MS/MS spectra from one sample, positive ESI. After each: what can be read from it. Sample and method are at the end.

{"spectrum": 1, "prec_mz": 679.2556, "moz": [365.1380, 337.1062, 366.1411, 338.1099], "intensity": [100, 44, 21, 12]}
Ranked ion formulas (unconfirmed): C28H43N2O17+ (92% of fragment height). Elutes at 10.8 min.

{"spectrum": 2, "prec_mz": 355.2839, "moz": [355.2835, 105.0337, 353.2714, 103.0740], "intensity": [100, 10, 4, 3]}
Tentative composition C21H39O4+. Estimated probability 0.67. Elutes at 11.2 min.
Peak assignments: 105.0337 = C7H5O+; 355.2835 = C21H39O4+ (precursor)

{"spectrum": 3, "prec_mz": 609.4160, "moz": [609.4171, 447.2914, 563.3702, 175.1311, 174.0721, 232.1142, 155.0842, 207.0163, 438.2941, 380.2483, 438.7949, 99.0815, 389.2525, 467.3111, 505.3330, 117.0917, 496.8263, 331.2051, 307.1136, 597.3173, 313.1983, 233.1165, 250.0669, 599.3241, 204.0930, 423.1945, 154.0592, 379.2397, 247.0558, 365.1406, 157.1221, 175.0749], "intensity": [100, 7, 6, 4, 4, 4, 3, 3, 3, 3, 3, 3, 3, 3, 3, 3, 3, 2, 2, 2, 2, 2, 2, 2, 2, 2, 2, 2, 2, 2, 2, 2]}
Small ions: 117.0917 C6H13O2+, 99.0815 C6H11O+. Elutes at 10.4 min.

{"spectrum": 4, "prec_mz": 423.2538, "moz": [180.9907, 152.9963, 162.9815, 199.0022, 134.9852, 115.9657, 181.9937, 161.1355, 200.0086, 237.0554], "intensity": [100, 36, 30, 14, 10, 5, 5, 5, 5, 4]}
C20H40O7P+; most likely C20H39O7P as [M+H]+. No structure assigned. This scan alone may not settle the call. Estimated probability 0.78. Elutes at 10.4 min.
Ranked candidates for C20H39O7P [M+H]+: 26% dibutyl 2-dibutoxyphosphorylbutanedioate, CCCCOC(=O)CC(C(=O)OCCCC)P(=O)(OCCCC)OCCCC; 10% (1,4-dioctoxy-1,4-dioxobutan-2-yl)phosphonic acid, CCCCCCCCOC(=O)CC(C(=O)OCCCCCCCC)P(=O)(O)O; 64% something else
Peak assignments: 134.9852 = C3H4O4P+; 180.9907 = C4H6O6P+

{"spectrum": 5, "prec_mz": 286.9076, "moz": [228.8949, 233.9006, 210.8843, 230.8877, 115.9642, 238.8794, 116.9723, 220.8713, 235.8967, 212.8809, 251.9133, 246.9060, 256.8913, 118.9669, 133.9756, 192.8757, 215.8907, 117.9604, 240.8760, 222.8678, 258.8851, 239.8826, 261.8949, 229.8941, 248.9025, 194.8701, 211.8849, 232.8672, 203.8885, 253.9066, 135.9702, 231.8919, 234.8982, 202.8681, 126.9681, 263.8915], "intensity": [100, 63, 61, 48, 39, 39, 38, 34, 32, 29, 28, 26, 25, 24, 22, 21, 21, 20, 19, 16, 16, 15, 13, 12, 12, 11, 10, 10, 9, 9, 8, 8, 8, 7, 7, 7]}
Reads as inorganic or metal-containing ion. Estimated probability 0.80. Elutes at 11.0 min.

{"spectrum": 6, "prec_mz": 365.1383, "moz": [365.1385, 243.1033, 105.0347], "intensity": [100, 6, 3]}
Tentative composition C20H22NaO5+. This scan alone may not settle the call. Estimated probability 0.83. Elutes at 10.4 min.
Peak assignments: 105.0347 = C7H5O+; 243.1033 = C15H15O3+; 365.1385 = C20H22NaO5+ (precursor)

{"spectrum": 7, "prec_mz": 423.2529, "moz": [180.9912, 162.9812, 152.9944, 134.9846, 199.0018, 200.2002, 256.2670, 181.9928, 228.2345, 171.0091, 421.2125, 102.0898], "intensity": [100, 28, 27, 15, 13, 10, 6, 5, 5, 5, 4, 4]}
The ion is C20H40O7P+. This scan alone may not settle the call. Elutes at 10.8 min.

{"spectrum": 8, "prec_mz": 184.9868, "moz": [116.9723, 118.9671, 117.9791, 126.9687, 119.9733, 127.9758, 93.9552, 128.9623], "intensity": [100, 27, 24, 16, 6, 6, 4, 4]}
Reads as inorganic or metal-containing ion. Estimated probability 0.80. Elutes at 11.1 min.

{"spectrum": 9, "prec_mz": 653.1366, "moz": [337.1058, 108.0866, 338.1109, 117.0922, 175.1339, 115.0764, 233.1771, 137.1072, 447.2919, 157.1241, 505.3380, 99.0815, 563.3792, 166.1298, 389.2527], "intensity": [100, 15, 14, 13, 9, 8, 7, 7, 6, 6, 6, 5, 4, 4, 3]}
Small ions: 137.1072 C8H13N2+, 117.0922 C6H13O2+, 115.0764 C6H11O2+. Elutes at 11.2 min.

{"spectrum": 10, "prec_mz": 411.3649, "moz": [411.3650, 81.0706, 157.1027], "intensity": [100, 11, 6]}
The ion is C29H47O+. Class: Steroids and steroid derivatives. This scan alone may not settle the call. Estimated probability 0.96. Elutes at 10.7 min.
Ranked candidates for C29H46O [M+H]+: 13% Stigmasta-3,5-dien-7-one, CCC(CCC(C)C1CCC2C3C(=O)C=C4C=CCCC4(C)C3CCC12C)C(C)C; 4% CCC(CCC(C)C1CCC2C3CC(=O)C4=CC=CCC4(C)C3CCC12C)C(C)C; 3% Stigmasta-4,6-dien-3-one, CCC(CCC(C)C1CCC2C3C=CC4=CC(=O)CCC4(C)C3CCC12C)C(C)C; 80% something else
Peak assignments: 81.0706 = C6H9+; 411.3650 = C29H47O+ (precursor)

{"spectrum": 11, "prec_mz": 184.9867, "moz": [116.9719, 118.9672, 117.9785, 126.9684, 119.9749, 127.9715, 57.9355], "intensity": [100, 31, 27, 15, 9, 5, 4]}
Reads as inorganic or metal-containing ion. Estimated probability 0.80. Elutes at 10.6 min.

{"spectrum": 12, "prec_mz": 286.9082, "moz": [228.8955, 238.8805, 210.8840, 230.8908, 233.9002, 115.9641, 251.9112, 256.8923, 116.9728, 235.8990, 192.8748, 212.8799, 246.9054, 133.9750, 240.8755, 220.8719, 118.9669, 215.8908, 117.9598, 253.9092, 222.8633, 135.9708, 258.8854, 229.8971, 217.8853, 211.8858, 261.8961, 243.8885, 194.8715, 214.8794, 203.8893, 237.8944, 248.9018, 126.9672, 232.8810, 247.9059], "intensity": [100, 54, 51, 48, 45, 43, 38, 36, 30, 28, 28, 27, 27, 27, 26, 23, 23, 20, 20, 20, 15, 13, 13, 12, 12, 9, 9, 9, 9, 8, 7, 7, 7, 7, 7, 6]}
Reads as inorganic or metal-containing ion. Estimated probability 0.80. Elutes at 10.6 min.

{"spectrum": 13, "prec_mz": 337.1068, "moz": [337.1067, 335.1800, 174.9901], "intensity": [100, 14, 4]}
Tentative composition C18H18NaO5+. This scan alone may not settle the call. Elutes at 10.4 min.

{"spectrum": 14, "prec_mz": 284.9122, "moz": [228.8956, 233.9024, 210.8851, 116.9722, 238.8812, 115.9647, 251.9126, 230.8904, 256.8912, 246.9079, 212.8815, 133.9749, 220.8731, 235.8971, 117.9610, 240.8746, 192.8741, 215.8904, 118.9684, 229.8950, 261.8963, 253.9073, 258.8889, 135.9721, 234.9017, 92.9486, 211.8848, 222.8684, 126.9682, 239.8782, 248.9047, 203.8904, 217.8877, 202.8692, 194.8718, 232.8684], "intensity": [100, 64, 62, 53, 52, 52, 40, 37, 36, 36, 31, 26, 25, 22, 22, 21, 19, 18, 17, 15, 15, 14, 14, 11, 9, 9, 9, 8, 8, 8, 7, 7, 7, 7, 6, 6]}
Reads as inorganic or metal-containing ion. Estimated probability 0.80. Elutes at 10.9 min.

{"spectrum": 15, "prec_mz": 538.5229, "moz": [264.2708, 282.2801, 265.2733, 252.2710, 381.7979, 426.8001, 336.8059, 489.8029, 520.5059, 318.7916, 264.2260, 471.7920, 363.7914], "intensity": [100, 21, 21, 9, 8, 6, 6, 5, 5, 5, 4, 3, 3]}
Tentative composition C34H68NO3+. This scan alone may not settle the call. Elutes at 10.8 min.

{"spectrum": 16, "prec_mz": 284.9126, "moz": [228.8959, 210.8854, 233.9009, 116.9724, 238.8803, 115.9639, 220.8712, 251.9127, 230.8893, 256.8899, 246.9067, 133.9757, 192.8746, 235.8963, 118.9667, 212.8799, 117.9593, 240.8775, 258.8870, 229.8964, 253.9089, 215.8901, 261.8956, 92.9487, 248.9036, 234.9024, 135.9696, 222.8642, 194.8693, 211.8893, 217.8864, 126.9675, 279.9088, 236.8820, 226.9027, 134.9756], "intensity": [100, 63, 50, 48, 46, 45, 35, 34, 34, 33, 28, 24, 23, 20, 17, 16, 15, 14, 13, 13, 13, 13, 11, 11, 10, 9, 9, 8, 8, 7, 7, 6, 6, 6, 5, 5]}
Reads as inorganic or metal-containing ion. Estimated probability 0.80. Elutes at 10.4 min.

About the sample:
Species: Homo sapiens
Acquired on: maXis
Preparation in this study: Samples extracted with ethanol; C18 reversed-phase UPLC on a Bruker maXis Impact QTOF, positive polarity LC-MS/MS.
Clinical group: healthy late preterm infant
Method: C18 RP-UPLC maXis Impact positive mode
Material: oral cavity swab
MassIVE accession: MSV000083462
